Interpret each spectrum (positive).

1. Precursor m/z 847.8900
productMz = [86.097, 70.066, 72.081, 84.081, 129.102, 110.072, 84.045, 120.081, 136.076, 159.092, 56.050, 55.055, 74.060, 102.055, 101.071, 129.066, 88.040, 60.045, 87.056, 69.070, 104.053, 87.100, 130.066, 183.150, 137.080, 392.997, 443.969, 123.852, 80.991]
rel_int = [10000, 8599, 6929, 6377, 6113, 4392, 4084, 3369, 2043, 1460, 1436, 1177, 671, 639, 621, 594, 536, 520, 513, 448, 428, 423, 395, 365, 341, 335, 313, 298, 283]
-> By mass alone: 159.092 C10H11N2+, 136.076 C8H10NO+, 129.102 C6H13N2O+, 129.066 C5H9N2O2+, 120.081 C8H10N+, 110.072 C5H8N3+, 102.055 C4H8NO2+, 101.071 C4H9N2O+, 88.040 C3H6NO2+, 87.056 C3H7N2O+, 86.097 C5H12N+, 84.081 C5H10N+, 84.045 C4H6NO+, 74.060 C3H8NO+, 72.081 C4H10N+, 70.066 C4H8N+, 60.045 C2H6NO+, 56.050 C3H6N+, 55.055 C4H7+. Possible markers: 136.076 (tyrosine immonium), 120.081 (phenylalanine immonium), 110.072 (histidine immonium). Retention time: 289 s.

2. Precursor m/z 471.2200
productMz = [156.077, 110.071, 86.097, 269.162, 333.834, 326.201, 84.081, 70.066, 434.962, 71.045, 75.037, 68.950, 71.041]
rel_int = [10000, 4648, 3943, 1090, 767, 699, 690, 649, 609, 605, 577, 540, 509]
label = ["C6H10N3O2+", "C5H8N3+", "C5H12N+", "C12H21N4O3+", "", "", "C5H10N+", "C4H8N+", "", "", "", "", ""]
-> C19H31N6O8+; most likely C19H30N6O8 as [M+H]+. No structure assigned. Class: Polypeptides. Estimated probability 0.88. Retention time: 220 s.
Possible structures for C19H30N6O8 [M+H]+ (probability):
- CC(C)CC(NC(=O)C(CC(=O)O)NC(=O)C(N)CO)C(=O)NC(Cc1cnc[nH]1)C(=O)O (in silico): 5%
- CCC(C)C(NC(=O)C(CC(=O)O)NC(=O)C(N)CO)C(=O)NC(Cc1cnc[nH]1)C(=O)O (in silico): 5%
- other: 90%

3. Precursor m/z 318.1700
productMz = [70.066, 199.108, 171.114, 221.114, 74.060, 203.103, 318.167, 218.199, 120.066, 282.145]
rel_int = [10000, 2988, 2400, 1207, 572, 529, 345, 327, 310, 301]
label = ["C4H8N+", "", "", "", "C3H8NO+", "", "C18H24NO4+ precursor", "", "", ""]
-> Composition C18H24NO4+; not identified further. A better scan would help confirm this. Estimated probability 0.92. Retention time: 251 s.

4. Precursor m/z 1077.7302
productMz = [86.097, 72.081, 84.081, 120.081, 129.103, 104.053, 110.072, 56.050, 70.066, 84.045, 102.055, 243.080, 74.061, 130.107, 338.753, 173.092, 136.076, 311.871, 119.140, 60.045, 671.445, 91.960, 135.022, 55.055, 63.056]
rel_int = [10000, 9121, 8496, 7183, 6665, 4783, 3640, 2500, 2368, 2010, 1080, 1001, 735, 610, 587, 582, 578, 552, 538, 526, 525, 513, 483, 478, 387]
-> By mass alone: 173.092 C7H13N2O3+, 136.076 C8H10NO+, 129.103 C6H13N2O+, 120.081 C8H10N+, 110.072 C5H8N3+, 102.055 C4H8NO2+, 86.097 C5H12N+, 84.081 C5H10N+, 84.045 C4H6NO+, 74.061 C3H8NO+, 72.081 C4H10N+, 70.066 C4H8N+, 60.045 C2H6NO+, 56.050 C3H6N+. Possible markers: 120.081 (phenylalanine immonium), 110.072 (histidine immonium), 86.097 (leucine or isoleucine immonium). Retention time: 269 s.

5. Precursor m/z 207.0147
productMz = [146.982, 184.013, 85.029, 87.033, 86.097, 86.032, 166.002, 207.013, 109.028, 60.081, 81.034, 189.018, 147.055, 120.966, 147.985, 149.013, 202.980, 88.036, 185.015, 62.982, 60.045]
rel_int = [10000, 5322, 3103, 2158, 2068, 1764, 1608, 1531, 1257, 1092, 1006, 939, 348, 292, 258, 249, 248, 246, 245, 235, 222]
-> No annotation. Retention time: 16 s.

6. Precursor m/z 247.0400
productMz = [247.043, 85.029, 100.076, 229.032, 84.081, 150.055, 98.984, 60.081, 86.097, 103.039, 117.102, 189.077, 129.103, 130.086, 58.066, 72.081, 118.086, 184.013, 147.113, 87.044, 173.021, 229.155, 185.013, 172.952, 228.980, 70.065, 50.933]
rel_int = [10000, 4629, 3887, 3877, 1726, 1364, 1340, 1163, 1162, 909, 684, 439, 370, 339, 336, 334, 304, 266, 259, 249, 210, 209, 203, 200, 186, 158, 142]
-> By mass alone: 103.039 C4H7O3+, 100.076 C5H10NO+, 87.044 C4H7O2+, 85.029 C4H5O2+, 84.081 C5H10N+, 72.081 C4H10N+, 58.066 C3H8N+. Possible markers: 85.029 (the acylcarnitine marker), 84.081 (lysine or pipecolate immonium). Retention time: 17 s.

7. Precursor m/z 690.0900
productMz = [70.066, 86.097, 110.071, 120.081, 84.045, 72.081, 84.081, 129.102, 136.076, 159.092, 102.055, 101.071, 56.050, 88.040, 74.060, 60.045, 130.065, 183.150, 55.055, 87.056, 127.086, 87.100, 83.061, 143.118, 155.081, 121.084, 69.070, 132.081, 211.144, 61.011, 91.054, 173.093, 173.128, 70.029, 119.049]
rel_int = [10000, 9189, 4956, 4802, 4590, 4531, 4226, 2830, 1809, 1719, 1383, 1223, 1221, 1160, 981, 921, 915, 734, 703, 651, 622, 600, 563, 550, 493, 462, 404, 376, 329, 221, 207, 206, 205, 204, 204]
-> By mass alone: 159.092 C10H11N2+, 143.118 C7H15N2O+, 136.076 C8H10NO+, 130.065 C9H8N+, 129.102 C6H13N2O+, 120.081 C8H10N+, 110.071 C5H8N3+, 102.055 C4H8NO2+, 101.071 C4H9N2O+, 88.040 C3H6NO2+, 87.056 C3H7N2O+, 86.097 C5H12N+, 84.081 C5H10N+, 84.045 C4H6NO+, 83.061 C4H7N2+, 74.060 C3H8NO+, 72.081 C4H10N+, 70.066 C4H8N+, 60.045 C2H6NO+, 56.050 C3H6N+, 55.055 C4H7+. Possible markers: 159.092 (tryptophan immonium), 136.076 (tyrosine immonium), 120.081 (phenylalanine immonium). Retention time: 287 s.

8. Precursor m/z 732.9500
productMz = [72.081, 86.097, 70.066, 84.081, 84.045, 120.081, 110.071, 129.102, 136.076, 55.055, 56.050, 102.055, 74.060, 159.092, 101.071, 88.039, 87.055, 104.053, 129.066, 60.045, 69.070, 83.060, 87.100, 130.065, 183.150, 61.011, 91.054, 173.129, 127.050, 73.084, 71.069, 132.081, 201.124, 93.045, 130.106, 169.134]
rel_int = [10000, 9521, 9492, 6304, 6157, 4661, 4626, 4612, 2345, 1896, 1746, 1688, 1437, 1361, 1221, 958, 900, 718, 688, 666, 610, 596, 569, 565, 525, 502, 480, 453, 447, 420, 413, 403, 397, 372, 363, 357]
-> By mass alone: 159.092 C10H11N2+, 136.076 C8H10NO+, 130.065 C9H8N+, 129.102 C6H13N2O+, 129.066 C5H9N2O2+, 120.081 C8H10N+, 110.071 C5H8N3+, 102.055 C4H8NO2+, 101.071 C4H9N2O+, 88.039 C3H6NO2+, 87.055 C3H7N2O+, 86.097 C5H12N+, 84.081 C5H10N+, 84.045 C4H6NO+, 83.060 C4H7N2+, 74.060 C3H8NO+, 72.081 C4H10N+, 70.066 C4H8N+, 69.070 C5H9+, 60.045 C2H6NO+, 56.050 C3H6N+, 55.055 C4H7+. Possible markers: 136.076 (tyrosine immonium), 120.081 (phenylalanine immonium), 110.071 (histidine immonium). Retention time: 273 s.

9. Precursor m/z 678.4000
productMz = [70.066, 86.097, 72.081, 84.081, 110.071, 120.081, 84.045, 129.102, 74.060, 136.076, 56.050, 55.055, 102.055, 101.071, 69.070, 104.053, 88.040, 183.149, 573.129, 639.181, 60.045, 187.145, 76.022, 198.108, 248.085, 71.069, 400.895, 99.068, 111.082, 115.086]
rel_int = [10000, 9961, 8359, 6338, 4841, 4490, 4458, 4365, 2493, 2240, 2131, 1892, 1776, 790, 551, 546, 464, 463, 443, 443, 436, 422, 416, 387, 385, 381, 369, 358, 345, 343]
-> By mass alone: 136.076 C8H10NO+, 129.102 C6H13N2O+, 120.081 C8H10N+, 110.071 C5H8N3+, 102.055 C4H8NO2+, 101.071 C4H9N2O+, 86.097 C5H12N+, 84.081 C5H10N+, 84.045 C4H6NO+, 74.060 C3H8NO+, 72.081 C4H10N+, 70.066 C4H8N+, 69.070 C5H9+, 56.050 C3H6N+, 55.055 C4H7+. Possible markers: 136.076 (tyrosine immonium), 120.081 (phenylalanine immonium), 110.071 (histidine immonium). Retention time: 276 s.

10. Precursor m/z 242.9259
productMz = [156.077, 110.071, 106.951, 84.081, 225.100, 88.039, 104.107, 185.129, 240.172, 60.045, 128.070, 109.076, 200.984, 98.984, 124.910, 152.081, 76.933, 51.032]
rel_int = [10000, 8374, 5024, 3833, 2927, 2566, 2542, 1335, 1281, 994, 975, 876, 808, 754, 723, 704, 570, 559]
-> Unknown. Retention time: 13 s.

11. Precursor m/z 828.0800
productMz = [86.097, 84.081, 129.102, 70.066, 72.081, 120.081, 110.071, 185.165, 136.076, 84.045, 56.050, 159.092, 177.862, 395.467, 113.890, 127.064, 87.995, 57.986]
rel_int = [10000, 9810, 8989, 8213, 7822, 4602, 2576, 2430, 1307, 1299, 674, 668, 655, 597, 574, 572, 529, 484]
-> By mass alone: 159.092 C10H11N2+, 136.076 C8H10NO+, 129.102 C6H13N2O+, 120.081 C8H10N+, 110.071 C5H8N3+, 86.097 C5H12N+, 84.081 C5H10N+, 84.045 C4H6NO+, 72.081 C4H10N+, 70.066 C4H8N+, 56.050 C3H6N+. Possible markers: 120.081 (phenylalanine immonium), 110.071 (histidine immonium), 86.097 (leucine or isoleucine immonium). Retention time: 252 s.

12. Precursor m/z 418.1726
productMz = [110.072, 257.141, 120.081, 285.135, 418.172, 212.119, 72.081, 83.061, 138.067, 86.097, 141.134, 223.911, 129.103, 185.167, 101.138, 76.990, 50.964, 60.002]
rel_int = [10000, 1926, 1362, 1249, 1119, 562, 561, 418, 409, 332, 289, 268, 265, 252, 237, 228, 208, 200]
label = ["C5H8N3+", "", "C8H10N+", "", "C19H24N5O6+ precursor", "C13H14N3+", "C4H10N+", "C4H7N2+", "C6H8N3O+", "", "", "", "", "", "", "", "", ""]
-> [M+H]+ of C19H23N5O6; probably NC(Cc1cnc[nH]1)C(=O)NC(Cc1ccccc1)C(=O)NC(CC(=O)O)C(=O)O or a near isomer. Class: Polypeptides. Estimated probability 0.73. Retention time: 21 s.
Possible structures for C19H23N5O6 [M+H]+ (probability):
- NC(Cc1cnc[nH]1)C(=O)NC(Cc1ccccc1)C(=O)NC(CC(=O)O)C(=O)O: 73%
- other: 27%

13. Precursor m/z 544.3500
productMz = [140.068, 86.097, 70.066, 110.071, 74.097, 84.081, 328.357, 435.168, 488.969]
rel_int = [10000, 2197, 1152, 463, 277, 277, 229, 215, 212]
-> By mass alone: 86.097 C5H12N+, 70.066 C4H8N+. Possible markers: 86.097 (leucine or isoleucine immonium). Retention time: 247 s.

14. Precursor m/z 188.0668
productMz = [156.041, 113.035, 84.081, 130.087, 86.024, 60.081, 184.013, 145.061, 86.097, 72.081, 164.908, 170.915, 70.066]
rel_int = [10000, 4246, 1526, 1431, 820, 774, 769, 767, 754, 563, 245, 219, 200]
label = ["C5H6N3O3+ loss of CH4O", "C4H5N2O2+ loss of C2H5NO2", "C5H10N+", "", "C3H4NO2+", "C3H10N+", "", "C5H9N2O3+ loss of HNCO", "", "C4H10N+", "", "", ""]
-> C6H10N3O4+; most likely C6H9N3O4 as [M+H]+. No structure assigned. Estimated probability 0.90. Retention time: 21 s.
Possible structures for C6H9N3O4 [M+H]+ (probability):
- COCCn1c(=O)[nH]c(=O)[nH]c1=O (in silico): 17%
- other: 83%

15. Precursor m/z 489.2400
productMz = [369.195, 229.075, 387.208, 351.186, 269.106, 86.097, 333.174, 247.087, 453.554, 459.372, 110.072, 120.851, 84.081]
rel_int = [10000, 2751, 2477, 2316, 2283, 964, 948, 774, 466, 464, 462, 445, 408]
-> By mass alone: 86.097 C5H12N+. Formula candidates: C29H33N2O5+ (score 0.09, explains 83%). Retention time: 246 s.

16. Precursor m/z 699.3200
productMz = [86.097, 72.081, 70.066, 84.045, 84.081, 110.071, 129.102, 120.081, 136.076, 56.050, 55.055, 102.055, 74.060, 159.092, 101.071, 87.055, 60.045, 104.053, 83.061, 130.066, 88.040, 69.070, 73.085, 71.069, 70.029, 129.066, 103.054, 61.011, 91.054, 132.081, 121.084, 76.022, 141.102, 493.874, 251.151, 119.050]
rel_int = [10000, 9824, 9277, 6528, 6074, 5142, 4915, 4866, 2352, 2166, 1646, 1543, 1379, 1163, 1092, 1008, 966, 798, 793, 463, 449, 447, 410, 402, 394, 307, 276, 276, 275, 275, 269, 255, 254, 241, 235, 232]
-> By mass alone: 159.092 C10H11N2+, 136.076 C8H10NO+, 129.102 C6H13N2O+, 120.081 C8H10N+, 110.071 C5H8N3+, 102.055 C4H8NO2+, 101.071 C4H9N2O+, 87.055 C3H7N2O+, 86.097 C5H12N+, 84.081 C5H10N+, 84.045 C4H6NO+, 83.061 C4H7N2+, 74.060 C3H8NO+, 72.081 C4H10N+, 70.066 C4H8N+, 60.045 C2H6NO+, 56.050 C3H6N+, 55.055 C4H7+. Possible markers: 136.076 (tyrosine immonium), 120.081 (phenylalanine immonium), 110.071 (histidine immonium). Retention time: 273 s.

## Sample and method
Sample origin: Mus musculus
Instrument: Q Exactive
This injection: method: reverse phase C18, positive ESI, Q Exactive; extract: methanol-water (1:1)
Title: ABX 3D Mouse Plates 1-16
